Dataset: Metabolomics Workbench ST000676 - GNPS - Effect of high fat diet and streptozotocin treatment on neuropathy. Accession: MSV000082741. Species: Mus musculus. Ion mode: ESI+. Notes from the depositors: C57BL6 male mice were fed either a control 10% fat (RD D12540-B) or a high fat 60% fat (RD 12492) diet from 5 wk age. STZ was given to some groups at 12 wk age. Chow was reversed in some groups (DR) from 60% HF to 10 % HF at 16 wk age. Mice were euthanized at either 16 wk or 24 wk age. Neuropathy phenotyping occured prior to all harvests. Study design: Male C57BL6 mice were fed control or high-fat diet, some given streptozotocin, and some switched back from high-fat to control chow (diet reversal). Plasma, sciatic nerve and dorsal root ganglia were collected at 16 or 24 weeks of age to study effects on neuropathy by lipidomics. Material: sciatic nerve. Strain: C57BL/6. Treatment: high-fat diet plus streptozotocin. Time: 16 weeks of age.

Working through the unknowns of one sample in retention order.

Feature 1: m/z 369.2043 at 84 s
369.2075:999[C23H29O4+ precursor] 351.2964:28 328.1879:27 327.0824:156 309.1970:49 309.1610:20 305.2521:25 301.1604:19 301.1418:79[C18H21O4+ loss of C5H8] 288.2505:32 275.2802:25 268.1657:240[C15H24O4+•] 267.1607:18 266.9730:81 235.1393:40 219.1372:17 205.1225:21[C13H17O2+ loss of C10H12O2] 199.1070:39 181.0314:25 159.1154:23 144.0902:36 135.0777:26 133.0676:53 131.0806:17 119.0851:524[C9H11+] 107.0836:17 89.1172:35 59.0609:26
Which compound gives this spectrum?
Ion formula probably C23H29O4+. This scan alone may not settle the call. (p = 0.74)

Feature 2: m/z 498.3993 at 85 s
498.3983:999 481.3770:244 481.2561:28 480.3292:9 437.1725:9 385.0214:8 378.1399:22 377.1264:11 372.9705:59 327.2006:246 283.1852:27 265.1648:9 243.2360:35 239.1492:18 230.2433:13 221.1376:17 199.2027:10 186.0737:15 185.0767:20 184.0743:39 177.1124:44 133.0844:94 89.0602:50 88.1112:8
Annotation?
Ion formula C25H56NO8+; adduct and structure open. This scan alone may not settle the call.

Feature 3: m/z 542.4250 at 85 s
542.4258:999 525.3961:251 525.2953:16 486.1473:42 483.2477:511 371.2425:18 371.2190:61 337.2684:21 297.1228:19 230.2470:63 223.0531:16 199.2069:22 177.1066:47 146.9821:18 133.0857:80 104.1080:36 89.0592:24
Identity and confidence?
Ion formula probably C27H60NO9+. This scan alone may not settle the call.

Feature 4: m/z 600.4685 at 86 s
600.4683:999[C30H66NO10+ precursor] 583.4434:18[C30H63O10+ loss of NH3] 540.2298:8 539.1489:8 479.1863:27 415.2527:229[C18H39O10+ loss of C12H27N] 371.2299:14 327.1982:10 265.1598:8 221.1332:9 177.1109:33[C8H17O4+] 133.0873:52 89.0619:19
What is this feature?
Tentatively Polidocanol, CCCCCCCCCCCCOCCOCCOCCOCCOCCOCCOCCOCCOCCO or a related isomer (C30H62O10, [M+NH4]+). (p = 0.58).
Possible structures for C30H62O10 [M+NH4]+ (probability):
  Polidocanol, CCCCCCCCCCCCOCCOCCOCCOCCOCCOCCOCCOCCOCCO, p=58%
  CCCCCCCCCCC(C)OCCOCCOCCOCCOCCOCCOCCOCCOCCO (in silico), p=4%
  not listed, p=38%

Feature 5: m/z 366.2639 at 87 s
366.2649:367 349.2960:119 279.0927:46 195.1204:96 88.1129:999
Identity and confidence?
Small ions: 88.1129 C5H14N+. Ranked ion formulas (unconfirmed): C21H36NO4+ (score 0.55, explains 47%). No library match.

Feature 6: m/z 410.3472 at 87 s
410.3474:999[C21H48NO6+ precursor] 393.3198:851[C21H45O6+ loss of NH3] 393.2393:32 350.1679:167 349.1659:33 268.1684:55 268.1603:43 267.1570:40 239.1481:559[C10H23O6+ loss of C11H25N] 177.1104:43 133.0836:189 132.1319:27 89.0605:72
Annotation?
Ion C21H48NO6+, likely [M+NH4]+ of C21H44O6; structure open. Class: Organooxygen compounds. This scan alone may not settle the call. (p = 0.92).
Possible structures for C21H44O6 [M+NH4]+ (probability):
  2-[2-[2-[2-(2-undecoxyethoxy)ethoxy]ethoxy]ethoxy]ethanol, CCCCCCCCCCCOCCOCCOCCOCCOCCO, p=42%
  CCCCCCCC(C)CCOCCOCCOCCOCCOCCO, p=3%
  CC(C)CCCCCCCCOCCOCCOCCOCCOCCO, p=3%
  not listed, p=52%

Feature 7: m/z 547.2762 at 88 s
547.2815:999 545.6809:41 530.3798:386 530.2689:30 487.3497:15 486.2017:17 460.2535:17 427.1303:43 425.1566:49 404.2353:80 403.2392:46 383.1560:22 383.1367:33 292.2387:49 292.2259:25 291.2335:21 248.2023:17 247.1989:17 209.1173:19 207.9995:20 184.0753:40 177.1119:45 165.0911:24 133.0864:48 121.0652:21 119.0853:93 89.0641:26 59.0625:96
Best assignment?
Small ions: 133.0864 C6H13O3+, 121.0652 C8H9O+, 119.0853 C9H11+. No formula scored well. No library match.

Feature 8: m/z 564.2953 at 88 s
564.2946:604[C33H42NO7+ precursor] 547.2704:999[C33H39O7+ loss of NH3] 427.1775:32 413.1919:138 279.1208:77[C15H19O5+] 133.0640:50[C9H9O+] 119.0861:267[C9H11+]
Best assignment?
Ion formula probably C33H42NO7+. (p = 0.57)

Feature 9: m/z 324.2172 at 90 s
324.2157:999[C18H30NO4+ precursor] 307.2546:36 307.2279:24 306.2530:25 289.1545:32 279.1585:634[C16H23O4+ loss of C2H7N] 279.0919:42 230.2481:28 205.0861:280 201.0434:26 149.0224:744[C8H5O3+ loss of C10H25NO] 121.0306:24
Annotation?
Ion formula C18H30NO4+; adduct and structure open. This scan alone may not settle the call. (p = 0.95)

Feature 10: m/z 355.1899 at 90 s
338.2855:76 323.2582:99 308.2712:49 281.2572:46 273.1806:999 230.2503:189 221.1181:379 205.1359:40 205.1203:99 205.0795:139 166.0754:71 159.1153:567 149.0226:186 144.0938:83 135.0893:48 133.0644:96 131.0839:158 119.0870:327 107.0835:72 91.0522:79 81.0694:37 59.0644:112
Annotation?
Ion formula probably C22H27O4+. Another ion of the same compound would help confirm this.

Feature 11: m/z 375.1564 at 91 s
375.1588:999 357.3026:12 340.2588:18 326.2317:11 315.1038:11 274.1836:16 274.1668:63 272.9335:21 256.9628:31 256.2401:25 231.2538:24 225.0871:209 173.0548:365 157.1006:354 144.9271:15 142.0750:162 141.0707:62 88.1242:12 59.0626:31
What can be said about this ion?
Small ions: 173.0548 C6H9N2O4+, 157.1006 C12H13+, 141.0707 C11H9+. No formula scored well. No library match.

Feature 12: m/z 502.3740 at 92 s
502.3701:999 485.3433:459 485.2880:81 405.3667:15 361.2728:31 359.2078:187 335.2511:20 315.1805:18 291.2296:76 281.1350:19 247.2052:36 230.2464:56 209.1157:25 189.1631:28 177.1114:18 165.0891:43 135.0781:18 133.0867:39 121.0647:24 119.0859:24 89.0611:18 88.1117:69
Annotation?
Ion C27H52NO7+, likely [M+NH4]+ of C27H48O7; structure open.

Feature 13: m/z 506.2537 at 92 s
489.2260:924[C30H33O6+ loss of NH3] 461.1911:39 383.1495:71[C22H23O6+ loss of C8H13N] 369.1701:124[C22H25O5+ loss of C8H11NO] 365.2682:999 249.1112:126[C14H17O4+] 119.0486:47[C8H7O+] 105.0688:160[C8H9+]
What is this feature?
Ion formula probably C30H36NO6+. (p = 0.57)

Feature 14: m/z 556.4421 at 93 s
556.4414:999[C28H62NO9+ precursor] 539.4104:84 415.2839:55 371.2270:446[C16H35O9+ loss of C12H27N] 327.2007:22[C14H31O8+] 283.1736:16 221.1382:18[C10H21O5+] 177.1111:64[C8H17O4+] 133.0854:102[C6H13O3+] 89.0603:48[C4H9O2+]
Identity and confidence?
Likely Octaethylene glycol monododecyl ether, CCCCCCCCCCCCOCCOCCOCCOCCOCCOCCOCCOCCO or a close isomer (C28H58O9, [M+NH4]+). Class: Organooxygen compounds. (p = 0.71).
Possible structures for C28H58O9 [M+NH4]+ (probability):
  Octaethylene glycol monododecyl ether, CCCCCCCCCCCCOCCOCCOCCOCCOCCOCCOCCOCCO, p=71%
  not listed, p=29%

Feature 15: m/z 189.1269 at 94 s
189.1259:999[C13H17O+ precursor] 133.0639:845[C9H9O+ loss of C4H8] 119.0825:40 105.0683:213 79.0537:62[C6H7+ loss of C7H10O] 77.0376:40[C6H5+ loss of C7H12O]
What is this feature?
Ion formula probably C13H17O+. Another ion of the same compound would help confirm this. (p = 0.77)
